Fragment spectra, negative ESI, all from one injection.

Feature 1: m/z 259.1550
259.1538  608 "precursor"
167.1979  322
87.0089  999 "C3H3O3- loss of C10H20O2"
76.9746  263
65.9846  308
59.0138  744 "C2H3O2-"
ID: Ion formula probably C13H23O5-. The spectrum may be mixed. It comes off at 27.3 min. CE 30.

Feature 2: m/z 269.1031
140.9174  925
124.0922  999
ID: Ion formula probably C13H17O6-. This scan alone may not settle the call. The spectrum may be mixed. It comes off at 27.3 min. CE 30.

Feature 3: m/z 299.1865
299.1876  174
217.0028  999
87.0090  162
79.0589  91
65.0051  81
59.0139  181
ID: Ion formula probably C16H27O5-. Another ion of the same compound would help confirm this. Some main peaks are unassigned, so the spectrum may be mixed. The spectrum may be mixed. It comes off at 27.3 min. CE 30.

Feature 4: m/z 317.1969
235.9742  350
234.9760  189
139.0093  105
118.8574  108
113.0609  136 "C6H9O2-"
99.0453  275 "C5H7O2-"
87.0094  216 "C3H3O3-"
59.0138  999 "C2H3O2-"
52.9620  90
ID: Ion formula probably C16H29O6-. The spectrum may be mixed. It comes off at 27.3 min. CE 30.

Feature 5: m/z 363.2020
286.3438  613
153.0926  679 "C9H13O2-"
113.0612  648 "C6H9O2-"
61.9882  690
59.0139  999 "C2H3O2-"
ID: Ion formula probably C17H31O8-. The spectrum may be mixed. It comes off at 27.3 min. CE 30.

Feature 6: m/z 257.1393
257.1394  999 "precursor"
135.0807  336 "C9H11O- loss of C4H10O4"
57.0345  789 "C3H5O-"
54.0219  364
ID: Ion formula probably C13H21O5-. The spectrum may be mixed. It comes off at 27.3 min. CE 30.

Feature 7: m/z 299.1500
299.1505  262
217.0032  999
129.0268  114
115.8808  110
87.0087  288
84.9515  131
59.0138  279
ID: Ion formula probably C15H23O6-. Another ion of the same compound would help confirm this. Some main peaks are unassigned, so the spectrum may be mixed. The spectrum may be mixed. It comes off at 27.3 min. CE 30.

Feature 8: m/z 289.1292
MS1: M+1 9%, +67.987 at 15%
267.8228  276
211.1008  259
118.1188  227
59.0139  999 "C2H3O2-"
ID: Ion formula probably C13H21O7-. It comes off at 27.3 min. CE 30.

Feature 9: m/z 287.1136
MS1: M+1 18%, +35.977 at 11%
287.1162  323 "precursor"
204.0695  179
169.1053  195
161.9040  210
99.0457  278 "C5H7O2- loss of C8H12O5"
93.0577  180
59.0139  999 "C2H3O2-"
ID: Composition C13H19O7-; not identified further. This scan alone may not settle the call. It comes off at 27.3 min. CE 30.

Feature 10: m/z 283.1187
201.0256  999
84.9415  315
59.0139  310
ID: Ion formula probably C14H19O6-. This scan alone may not settle the call. The spectrum may be mixed. It comes off at 27.3 min. CE 30.

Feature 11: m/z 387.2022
141.0172  975
97.1040  282
87.0092  349 "C3H3O3-"
59.0139  999 "C2H3O2-"
ID: Ion formula probably C19H31O8-. The spectrum may be mixed. It comes off at 27.3 min. CE 30.

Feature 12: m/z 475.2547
217.0029  729
87.0089  510 "C3H3O3-"
59.0139  999 "C2H3O2-"
53.9237  400
ID: Ion formula probably C23H39O10-. Another ion of the same compound would help confirm this. The spectrum may be mixed. It comes off at 27.3 min. CE 30.

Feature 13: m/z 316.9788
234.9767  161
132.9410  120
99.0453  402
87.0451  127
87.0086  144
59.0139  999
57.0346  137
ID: Likely salt cluster ion: C2H11O9Na6-. The spectrum may be mixed. It comes off at 27.3 min. CE 30.

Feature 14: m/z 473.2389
411.9945  282
192.2096  268
158.0796  268
59.0139  999 "C2H3O2-"
57.0346  349 "C3H5O-"
ID: Ion formula probably C23H37O10-. This scan alone may not settle the call. The spectrum may be mixed. It comes off at 27.3 min. CE 30.

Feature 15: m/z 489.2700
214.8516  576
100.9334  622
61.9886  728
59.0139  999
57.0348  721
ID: Ion formula probably C24H41O10-. This scan alone may not settle the call. Some main peaks are unassigned, so the spectrum may be mixed. The spectrum may be mixed. It comes off at 27.3 min. CE 30.

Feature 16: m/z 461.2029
113.0610  274 "C6H9O2-"
62.0901  220
59.0138  999 "C2H3O2-"
56.0317  235
ID: Ion formula probably C21H33O11-. This scan alone may not settle the call. The spectrum may be mixed. It comes off at 27.3 min. CE 30.

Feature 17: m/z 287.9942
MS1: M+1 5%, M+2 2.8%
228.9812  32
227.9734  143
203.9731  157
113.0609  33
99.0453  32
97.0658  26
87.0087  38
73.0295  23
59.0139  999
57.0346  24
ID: Mass differences fit C2H4O2 to 227.9734. Ranked ion formulas (unconfirmed): C8H8N3O5P2- 0.63; C6H11NO8PS- 0.36. Top candidate: [M-H]- of C8H9N3O5P2. Under C8H8N3O5P2-: main product ions: 227.9734 C6H4N3O3P2-, 203.9731 C4H4N3O3P2-, 59.0139 C2H3O2-. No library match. It comes off at 27.4 min. CE 30.

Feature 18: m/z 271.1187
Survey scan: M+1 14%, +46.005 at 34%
271.1193  999 "precursor"
219.0194  357
183.1022  480 "C10H15O3- loss of C3H4O3"
136.1713  415
87.0090  523 "C3H3O3- loss of C10H16O3"
57.0349  402 "C3H5O-"
ID: Ion formula probably C13H19O6-. It comes off at 27.4 min. CE 30.

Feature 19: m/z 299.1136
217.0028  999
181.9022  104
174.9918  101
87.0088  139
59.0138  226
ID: Ion formula probably C14H19O7-. Another ion of the same compound would help confirm this. Some main peaks are unassigned, so the spectrum may be mixed. The spectrum may be mixed. It comes off at 27.4 min. CE 30.

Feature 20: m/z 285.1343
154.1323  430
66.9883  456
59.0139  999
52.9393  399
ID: Ion formula probably C14H21O6-. The spectrum may be mixed. It comes off at 27.4 min. CE 30.

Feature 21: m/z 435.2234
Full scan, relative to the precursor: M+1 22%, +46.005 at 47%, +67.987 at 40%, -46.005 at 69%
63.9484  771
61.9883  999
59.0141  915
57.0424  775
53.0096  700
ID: Composition C20H35O10-; not identified further. This scan alone may not settle the call. Some main peaks are unassigned, so the spectrum may be mixed. It comes off at 27.4 min. CE 30.

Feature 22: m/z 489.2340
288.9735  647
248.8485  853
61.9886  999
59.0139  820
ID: Ion formula probably C23H37O11-. Another ion of the same compound would help confirm this. Some main peaks are unassigned, so the spectrum may be mixed. The spectrum may be mixed. It comes off at 27.4 min. CE 30.

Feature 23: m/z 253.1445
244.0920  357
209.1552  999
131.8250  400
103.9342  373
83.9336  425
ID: Ion formula probably C14H21O4-. The spectrum may be mixed. It comes off at 27.4 min. CE 30.

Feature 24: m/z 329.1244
143.0722  517 "C7H11O3- loss of C8H10O5"
88.1038  283
59.0140  999 "C2H3O2-"
ID: Ion formula probably C15H21O8-. This scan alone may not settle the call. The spectrum may be mixed. It comes off at 27.4 min. CE 30.

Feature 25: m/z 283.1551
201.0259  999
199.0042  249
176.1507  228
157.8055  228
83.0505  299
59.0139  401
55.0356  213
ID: Ion formula probably C15H23O5-. This scan alone may not settle the call. The spectrum may be mixed. It comes off at 27.4 min. CE 30.

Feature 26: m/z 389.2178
385.3412  143
267.2737  149
206.2184  171
72.0398  142
59.0138  999 "C2H3O2-"
56.0296  137
ID: Ion formula probably C19H33O8-. The spectrum may be mixed. It comes off at 27.4 min. CE 30.

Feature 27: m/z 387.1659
165.0562  251 "C9H9O3-"
141.0164  321
87.0087  224 "C3H3O3-"
59.0139  999 "C2H3O2-"
ID: Ion formula probably C18H27O9-. The spectrum may be mixed. It comes off at 27.4 min. CE 30.

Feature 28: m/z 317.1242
235.9742  351
234.9762  403
212.9944  123
191.9852  120
185.0461  112 "C8H9O5- loss of C6H12O3"
141.0168  182
99.0452  386 "C5H7O2-"
95.0496  133 "C6H7O-"
87.0091  186 "C3H3O3-"
86.9127  131
85.8980  120
59.0139  999 "C2H3O2-"
57.0347  147 "C3H5O-"
ID: Ion formula probably C14H21O8-. Another ion of the same compound would help confirm this. The spectrum may be mixed. It comes off at 27.4 min. CE 30.

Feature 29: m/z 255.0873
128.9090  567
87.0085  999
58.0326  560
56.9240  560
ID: Ion formula probably C12H15O6-. This scan alone may not settle the call. The spectrum may be mixed. It comes off at 27.4 min. CE 30.

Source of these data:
Source: Caenorhabditis elegans
Instrument: Thermo Orbitrap ID-X Tribrid
Medium: NGM plates with OP50, 51 mM NaCl
Time: day 1 adult
Genotype: osm-8(dr170) mutant
Material: whole worms (day 1 adults)
Method: negative mode lipidomics, C18
This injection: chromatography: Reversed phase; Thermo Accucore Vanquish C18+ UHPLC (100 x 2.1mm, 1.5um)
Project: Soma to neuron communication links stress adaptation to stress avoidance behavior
